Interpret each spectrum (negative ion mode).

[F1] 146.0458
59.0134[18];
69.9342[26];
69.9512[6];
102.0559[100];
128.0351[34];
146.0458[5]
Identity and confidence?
Likely glutamic acid, NC(CCC(=O)O)C(=O)O (C5H9NO4, [M-H]-). Estimated probability 0.85.
Annotated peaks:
- 59.0134 C2H3O2- acetate or sugar cross-ring ion
- 102.0559 C4H8NO2- (loss of CO2)
- 128.0351 C5H6NO3- (loss of H2O)
- 146.0458 C5H8NO4- precursor
Possible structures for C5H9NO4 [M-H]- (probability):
- glutamic acid, NC(CCC(=O)O)C(=O)O (0.85)
- something else (0.15)

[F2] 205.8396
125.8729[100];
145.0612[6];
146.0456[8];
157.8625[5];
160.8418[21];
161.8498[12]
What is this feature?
Reads as inorganic or metal-containing ion. Estimated probability 0.80.

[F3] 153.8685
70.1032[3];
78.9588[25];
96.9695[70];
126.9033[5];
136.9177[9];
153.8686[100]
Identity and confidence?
Reads as inorganic or metal-containing ion. Estimated probability 0.80.

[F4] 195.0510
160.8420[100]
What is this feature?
Tentative composition C6H11O7-. Much of the strong signal is not assigned to this ion.

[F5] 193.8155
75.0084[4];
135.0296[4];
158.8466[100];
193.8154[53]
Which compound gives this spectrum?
Reads as inorganic or metal-containing ion. Estimated probability 0.80.

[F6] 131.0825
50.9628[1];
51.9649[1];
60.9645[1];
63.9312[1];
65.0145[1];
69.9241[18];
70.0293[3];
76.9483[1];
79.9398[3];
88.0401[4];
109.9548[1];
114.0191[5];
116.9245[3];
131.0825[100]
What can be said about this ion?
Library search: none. No confident formula.

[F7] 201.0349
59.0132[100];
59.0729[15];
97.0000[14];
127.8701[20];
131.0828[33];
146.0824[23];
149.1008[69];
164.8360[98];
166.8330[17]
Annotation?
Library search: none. No confident formula.

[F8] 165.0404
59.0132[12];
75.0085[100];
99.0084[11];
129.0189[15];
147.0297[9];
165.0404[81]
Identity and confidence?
Likely Xylonic acid, O=C(O)C(O)C(O)C(O)CO (C5H10O6, [M-H]-). Likely class: Organooxygen compounds. Estimated probability 0.80.
Annotated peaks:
- 59.0132 C2H3O2- acetate or sugar cross-ring ion
- 75.0085 C2H3O3- (loss of C3H6O3)
- 99.0084 C4H3O3- (loss of CH6O3)
- 129.0189 C5H5O4- (loss of 2 H2O)
- 147.0297 C5H7O5- (loss of H2O)
- 165.0404 C5H9O6- precursor
Possible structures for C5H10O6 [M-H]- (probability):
- Xylonic acid, O=C(O)C(O)C(O)C(O)CO (0.80)
- something else (0.20)

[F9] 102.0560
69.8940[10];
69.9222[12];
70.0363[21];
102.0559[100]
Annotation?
Tentative composition C4H8NO2-.

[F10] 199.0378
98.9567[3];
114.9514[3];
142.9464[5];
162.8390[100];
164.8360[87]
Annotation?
Reads as inorganic or metal-containing ion. Estimated probability 0.80.

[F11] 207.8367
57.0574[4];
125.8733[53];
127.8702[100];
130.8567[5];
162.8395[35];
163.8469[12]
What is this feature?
Reads as inorganic or metal-containing ion. Estimated probability 0.80.

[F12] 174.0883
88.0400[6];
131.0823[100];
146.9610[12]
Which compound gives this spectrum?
Tentatively Citrulline, NC(=O)NCCCC(N)C(=O)O (C6H13N3O3, [M-H]-). Likely class: Carboxylic acids and derivatives. Estimated probability 0.53.
Annotated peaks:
- 88.0400 C3H6NO2- (loss of C3H6N2O)
- 131.0823 C5H11N2O2- (loss of HNCO)
Possible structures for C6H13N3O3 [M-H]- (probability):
- Citrulline, NC(=O)NCCCC(N)C(=O)O (0.53)
- something else (0.47)

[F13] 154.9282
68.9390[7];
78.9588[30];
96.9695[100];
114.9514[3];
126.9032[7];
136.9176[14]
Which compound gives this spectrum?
Reads as inorganic or metal-containing ion. Estimated probability 0.80.

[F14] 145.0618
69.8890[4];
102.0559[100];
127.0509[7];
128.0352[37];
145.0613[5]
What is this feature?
Likely Glutamine, NC(=O)CCC(N)C(=O)O (C5H10N2O3, [M-H]-). Estimated probability 0.83.
Annotated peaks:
- 102.0559 C4H8NO2- (loss of HNCO)
- 127.0509 C5H7N2O2- (loss of H2O)
- 128.0352 C5H6NO3- (loss of NH3)
- 145.0613 C5H9N2O3- precursor
Possible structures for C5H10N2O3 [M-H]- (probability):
- Glutamine, NC(=O)CCC(N)C(=O)O (0.83)
- something else (0.17)

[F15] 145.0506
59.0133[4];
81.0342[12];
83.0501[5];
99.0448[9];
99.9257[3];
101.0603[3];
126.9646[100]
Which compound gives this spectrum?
Composition C6H9O4-; not identified further. Much of the strong signal is not assigned to this ion.
